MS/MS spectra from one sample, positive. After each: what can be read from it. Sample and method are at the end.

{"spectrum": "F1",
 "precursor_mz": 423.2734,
 "peak_list": [[67.0549,26,"C5H7+"],[79.0548,20,"C6H7+"],[81.0341,13,"C5H5O+"],[81.0704,28,"C6H9+"],[91.0547,17,"C7H7+"],[93.0703,22,"C7H9+"],[95.0859,21,"C7H11+"],[105.0701,17,"C8H9+"],[107.0856,14,"C8H11+"],[119.0856,15,"C9H11+"],[121.1013,13,"C9H13+"],[129.0698,15,"C10H9+"],[131.0854,14,"C10H11+"],[187.0751,43,"C12H11O2+"],[215.0698,85,"C13H11O3+"],[233.0804,100],[387.2531,16,"C24H35O4+"],[405.2622,16]]}
-> Tentative composition C24H39O6+. Collision energy 27.5.

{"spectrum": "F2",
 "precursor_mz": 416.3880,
 "peak_list": [[118.0654,4,"C8H8N+"],[132.0806,2,"C9H10N+"],[146.0963,5,"C10H12N+"],[160.1120,1,"C11H14N+"],[162.0914,7,"C10H12NO+"],[176.1069,4,"C11H14NO+"],[177.1149,1],[190.0872,1],[190.1224,8,"C12H16NO+"],[204.1380,2,"C13H18NO+"],[218.1171,1],[218.1541,1,"C14H20NO+"],[232.1682,1],[246.1862,1,"C16H24NO+"],[274.2168,1,"C18H28NO+"],[288.2317,1,"C19H30NO+"],[372.3619,7,"C26H46N+"],[416.3896,100,"C28H50NO+ precursor"]]}
-> Tentative composition C28H50NO+. Collision energy 27.5.

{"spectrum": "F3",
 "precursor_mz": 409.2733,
 "peak_list": [[55.0550,18,"C4H7+"],[79.0548,22,"C6H7+"],[81.0704,32,"C6H9+"],[91.0546,36,"C7H7+"],[93.0703,47,"C7H9+"],[95.0495,51,"C6H7O+"],[95.0859,26,"C7H11+"],[105.0701,100,"C8H9+"],[107.0857,23,"C8H11+"],[119.0856,65,"C9H11+"],[131.0855,23,"C10H11+"],[145.1010,36,"C11H13+"],[147.1167,38,"C11H15+"],[157.1010,20,"C12H13+"],[165.0909,28,"C10H13O2+"],[175.1116,32,"C12H15O+"],[221.1532,68,"C14H21O2+"],[409.2728,51,"C27H37O3+ precursor"]]}
-> Likely formula C27H36O3 ([M+H]+, ion C27H37O3+). Collision energy 27.5.
Structure candidates for C27H36O3 [M+H]+, most likely first: 0.23 Apo-10'-violaxanthal, CC(C=CC=O)=CC=CC=C(C)C=CC=C(C)C=CC12OC1(C)CC(O)CC2(C)C; 0.05 CC(C=CC=O)=CC=CC=C(C)C=CC=C(C)C1C=C2C(C)(C)CC(O)CC2(C)O1 (in silico); 0.03 CC(=O)CCCC(C)(C)C(=O)C=CC(C)=CC=CC(C)=CC=CC=C(C)C=CC=O; 0.69 other

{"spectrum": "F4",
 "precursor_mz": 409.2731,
 "peak_list": [[79.0548,25,"C6H7+"],[81.0705,42,"C6H9+"],[91.0546,38,"C7H7+"],[93.0703,57,"C7H9+"],[95.0496,52,"C6H7O+"],[95.0859,33,"C7H11+"],[105.0701,100,"C8H9+"],[107.0857,28,"C8H11+"],[119.0856,62,"C9H11+"],[143.0854,24,"C11H11+"],[145.1011,44,"C11H13+"],[147.1166,41,"C11H15+"],[157.1012,25,"C12H13+"],[165.0909,25,"C10H13O2+"],[175.1116,29,"C12H15O+"],[221.1532,70,"C14H21O2+"],[365.3602,89],[409.2734,51,"C27H37O3+ precursor"]]}
-> Likely formula C27H36O3 ([M+H]+, ion C27H37O3+). Collision energy 27.5.
Structure candidates for C27H36O3 [M+H]+, most likely first: 0.23 Apo-10'-violaxanthal, CC(C=CC=O)=CC=CC=C(C)C=CC=C(C)C=CC12OC1(C)CC(O)CC2(C)C; 0.05 CC(C=CC=O)=CC=CC=C(C)C=CC=C(C)C1C=C2C(C)(C)CC(O)CC2(C)O1 (in silico); 0.03 CC(=O)CCCC(C)(C)C(=O)C=CC(C)=CC=CC(C)=CC=CC=C(C)C=CC=O; 0.69 other

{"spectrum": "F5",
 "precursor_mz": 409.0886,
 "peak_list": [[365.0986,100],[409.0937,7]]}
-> Mass differences fit CO2 to 365.0986. Formula candidates: C18H21N2O5S2+ (64% of fragment height). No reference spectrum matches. Collision energy 27.5.

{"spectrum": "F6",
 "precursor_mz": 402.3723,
 "peak_list": [[87.0445,5],[118.0651,7,"C8H8N+"],[129.0181,12],[132.0805,4,"C9H10N+"],[139.0023,3],[146.0961,8,"C10H12N+"],[157.0129,5],[160.1113,1],[162.0911,6,"C10H12NO+"],[176.1068,5,"C11H14NO+"],[185.0805,5],[190.1222,10,"C12H16NO+"],[204.1378,2,"C13H18NO+"],[259.1534,2],[316.2990,16,"C22H38N+"],[317.3029,2],[358.3458,8],[402.3733,100,"C27H48NO+ precursor"]]}
-> Tentative composition C27H48NO+. Collision energy 27.5.

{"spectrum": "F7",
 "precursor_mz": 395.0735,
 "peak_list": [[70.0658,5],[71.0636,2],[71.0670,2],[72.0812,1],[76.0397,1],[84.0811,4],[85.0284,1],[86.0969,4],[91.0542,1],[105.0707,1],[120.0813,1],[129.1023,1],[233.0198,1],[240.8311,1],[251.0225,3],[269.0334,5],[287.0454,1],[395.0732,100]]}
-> Small ions: 129.1023 C6H13N2O+, 120.0813 C8H10N+, 105.0707 C8H9+, 91.0542 C7H7+, 86.0969 C5H12N+, 85.0284 C4H5O2+, 84.0811 C5H10N+, 76.0397 C2H6NO2+, 72.0812 C4H10N+, 70.0658 C4H8N+. Formula: undetermined. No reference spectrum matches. Collision energy 27.5.

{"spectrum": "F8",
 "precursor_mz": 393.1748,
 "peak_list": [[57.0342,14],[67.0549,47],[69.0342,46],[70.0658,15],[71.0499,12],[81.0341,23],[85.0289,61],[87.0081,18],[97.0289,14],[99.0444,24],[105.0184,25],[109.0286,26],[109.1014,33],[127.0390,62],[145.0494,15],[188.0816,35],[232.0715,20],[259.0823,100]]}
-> Small ions: 127.0390 C6H7O3+, 109.1014 C8H13+, 109.0286 C6H5O2+, 105.0184 C3H5O4+, 99.0444 C5H7O2+, 97.0289 C5H5O2+, 87.0081 C3H3O3+, 85.0289 C4H5O2+, 81.0341 C5H5O+, 71.0499 C4H7O+, 70.0658 C4H8N+, 69.0342 C4H5O+, 67.0549 C5H7+, 57.0342 C3H5O+. Formula: undetermined. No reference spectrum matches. Collision energy 27.5.

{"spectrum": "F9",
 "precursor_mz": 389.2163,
 "peak_list": [[81.0340,15,"C5H5O+"],[81.0704,20,"C6H9+"],[93.0703,31,"C7H9+"],[97.0651,100,"C6H9O+"],[99.0443,15,"C5H7O2+"],[105.0701,19,"C8H9+"],[107.0858,38,"C8H11+"],[109.0650,14,"C7H9O+"],[121.1012,32,"C9H13+"],[145.1010,18,"C11H13+"],[149.1323,16,"C11H17+"],[163.1115,37,"C11H15O+"],[167.1065,15,"C10H15O2+"],[169.0857,17,"C9H13O3+"],[191.1064,31,"C12H15O2+"],[209.1171,15,"C12H17O3+"],[227.1279,25,"C12H19O4+"],[227.1634,26]]}
-> Likely formula C19H32O8 ([M+H]+, ion C19H33O8+). Collision energy 27.5.

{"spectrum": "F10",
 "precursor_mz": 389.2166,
 "peak_list": [[71.0498,5,"C4H7O+"],[81.0705,5,"C6H9+"],[85.0290,8,"C4H5O2+"],[93.0704,8,"C7H9+"],[97.0290,4,"C5H5O2+"],[99.0444,15,"C5H7O2+"],[105.0702,7,"C8H9+"],[107.0858,9,"C8H11+"],[121.1014,9,"C9H13+"],[145.1011,4,"C11H13+"],[149.0960,100,"C10H13O+"],[163.1117,7,"C11H15O+"],[169.0853,7,"C9H13O3+"],[191.1062,5,"C12H15O2+"],[191.1427,7,"C13H19O+"],[209.1536,14,"C13H21O2+"],[227.1287,8,"C12H19O4+"],[227.1637,17,"C13H23O3+"]]}
-> Likely formula C19H32O8 ([M+H]+, ion C19H33O8+). Collision energy 27.5.

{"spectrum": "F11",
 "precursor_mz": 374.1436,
 "peak_list": [[69.0341,4,"C4H5O+"],[72.0814,3],[85.0288,17,"C4H5O2+"],[89.0389,4],[97.0287,5,"C5H5O2+"],[117.0335,12,"C8H5O+"],[127.0389,5,"C6H7O3+"],[145.0282,39,"C9H5O2+"],[149.0596,7,"C9H9O2+"],[163.0388,4],[177.0543,100,"C10H9O3+"],[195.0649,62,"C10H11O4+"]]}
-> [M+NH4]+ of C16H20O9; a weak lead is COc1cc(C=CC(=O)O)ccc1OC1OC(CO)C(O)C(O)C1O or something close to it. Collision energy 27.5.
Structure candidates for C16H20O9 [M+NH4]+, most likely first: 0.61 COc1cc(C=CC(=O)O)ccc1OC1OC(CO)C(O)C(O)C1O; 0.12 Feruloyl Hexoside, COc1cc(C=CC(=O)OC2OC(CO)C(O)C(O)C2O)ccc1O; 0.27 other

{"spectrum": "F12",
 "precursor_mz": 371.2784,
 "peak_list": [[55.0550,46,"C4H7+"],[67.0549,100,"C5H7+"],[69.0706,58,"C5H9+"],[79.0548,38,"C6H7+"],[81.0704,94,"C6H9+"],[83.0860,31,"C6H11+"],[93.0703,43,"C7H9+"],[95.0859,72,"C7H11+"],[97.1015,30,"C7H13+"],[107.0857,40,"C8H11+"],[109.1014,52,"C8H13+"],[121.1011,16,"C9H13+"],[123.1169,18,"C9H15+"],[125.0959,21,"C8H13O+"],[135.1167,24,"C10H15+"],[261.2209,32,"C18H29O+"],[279.2314,90,"C18H31O2+"],[353.2678,85,"C21H37O4+"]]}
-> Likely formula C21H38O5 ([M+H]+, ion C21H39O5+). Collision energy 27.5.

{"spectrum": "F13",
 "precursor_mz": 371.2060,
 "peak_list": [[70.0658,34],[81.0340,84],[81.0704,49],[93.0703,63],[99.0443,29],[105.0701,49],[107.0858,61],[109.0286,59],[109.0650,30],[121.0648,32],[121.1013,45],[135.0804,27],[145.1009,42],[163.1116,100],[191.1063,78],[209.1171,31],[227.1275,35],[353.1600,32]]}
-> Small ions: 145.1009 C11H13+, 135.0804 C9H11O+, 121.1013 C9H13+, 121.0648 C8H9O+, 109.0650 C7H9O+, 109.0286 C6H5O2+, 107.0858 C8H11+, 105.0701 C8H9+, 99.0443 C5H7O2+, 93.0703 C7H9+, 81.0704 C6H9+, 81.0340 C5H5O+, 70.0658 C4H8N+. Formula: undetermined. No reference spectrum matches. Collision energy 27.5.

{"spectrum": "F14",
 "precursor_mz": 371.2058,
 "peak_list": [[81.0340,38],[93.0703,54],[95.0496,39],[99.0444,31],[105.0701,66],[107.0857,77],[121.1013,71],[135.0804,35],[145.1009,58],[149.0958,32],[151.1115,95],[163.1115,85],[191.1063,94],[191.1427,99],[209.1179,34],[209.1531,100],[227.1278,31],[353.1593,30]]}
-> Mass differences fit C6H10O5 to 209.1531, C6H12O6 to 191.1427. Small ions: 145.1009 C11H13+, 135.0804 C9H11O+, 121.1013 C9H13+, 107.0857 C8H11+, 105.0701 C8H9+, 99.0444 C5H7O2+, 95.0496 C6H7O+, 93.0703 C7H9+, 81.0340 C5H5O+. Formula: undetermined. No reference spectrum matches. Collision energy 27.5.

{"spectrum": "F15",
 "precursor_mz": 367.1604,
 "peak_list": [[57.0343,7,"C3H5O+"],[69.0341,16,"C4H5O+"],[70.0657,7,"C4H8N+"],[71.0497,5,"C4H7O+"],[81.0341,5,"C5H5O+"],[84.0811,4,"C5H10N+"],[86.0969,3],[99.0443,8,"C5H7O2+"],[145.0756,5,"C9H9N2+"],[147.0438,3],[172.0866,10,"C10H10N3+"],[173.0708,9,"C10H9N2O+"],[190.0970,50,"C10H12N3O+"],[191.0811,36,"C10H11N2O2+"],[216.0764,38,"C11H10N3O2+"],[307.1279,31],[324.1546,100,"C15H22N3O5+"],[350.1339,38,"C16H20N3O6+"]]}
-> Likely formula C16H22N4O6 ([M+H]+, ion C16H23N4O6+). Collision energy 27.5.

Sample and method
Study organism: Coriandrum sativum
Mass spectrometer: Q Exactive
Title: Reference metabolome of Coriandrum sativum, several tissues, redundant spectra removed
